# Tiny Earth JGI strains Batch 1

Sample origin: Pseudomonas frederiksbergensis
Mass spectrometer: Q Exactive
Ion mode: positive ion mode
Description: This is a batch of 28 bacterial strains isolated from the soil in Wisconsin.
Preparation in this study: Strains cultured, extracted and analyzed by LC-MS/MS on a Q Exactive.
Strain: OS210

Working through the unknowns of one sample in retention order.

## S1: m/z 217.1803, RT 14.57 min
155.071 : 100
173.081 : 81
163.148 : 59 [C12H19+ loss of 3 H2O]
111.045 : 57
83.086 : 39 [C6H11+]
97.102 : 33 [C7H13+]
69.071 : 30 [C5H9+]
107.086 : 30 [C8H11+]
55.055 : 16 [C4H7+]
81.071 : 16 [C6H9+]
121.102 : 15 [C9H13+ loss of C3H12O3]
93.070 : 13 [C7H9+]
97.065 : 12 [C6H9O+]
67.055 : 11 [C5H7+]
129.055 : 11
95.086 : 10 [C7H11+]
57.071 : 10 [C4H9+]
83.050 : 9 [C5H7O+]
C12H25O3+; most likely C12H24O3 as [M+H]+. No structure assigned. (p = 0.86)

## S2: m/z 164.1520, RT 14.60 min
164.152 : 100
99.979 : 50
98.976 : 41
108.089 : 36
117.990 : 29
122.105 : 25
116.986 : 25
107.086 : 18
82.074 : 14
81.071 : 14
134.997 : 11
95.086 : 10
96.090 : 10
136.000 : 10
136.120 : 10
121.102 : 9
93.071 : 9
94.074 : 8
Neutral losses: C2H4 to 136.120, C3H6 to 122.105, C4H8 to 108.089, C5H8 to 96.090.

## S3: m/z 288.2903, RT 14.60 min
288.290 : 100 [C17H38NO2+ (precursor)]
106.087 : 17 [C4H12NO2+]
88.076 : 4 [C4H10NO+]
57.071 : 3 [C4H9+]
242.248 : 3 [C15H32NO+ loss of C2H6O]
116.071 : 3
70.066 : 2 [C4H8N+]
217.074 : 2
168.917 : 2
192.155 : 2
131.041 : 2
71.087 : 2 [C5H11+]
79.975 : 2
86.982 : 2
140.146 : 2
130.980 : 2
66.899 : 2
57.042 : 1
Ion formula C17H38NO2+; adduct and structure open. (p = 0.99).
Possible structures for C17H34O2 [M+NH4]+ (probability): Methyl hexadecanoate, CCCCCCCCCCCCCCCC(=O)OC (29%) | FA 17:0, CCCCCCCCCCCCCCCCC(=O)O (11%) | not listed (60%)
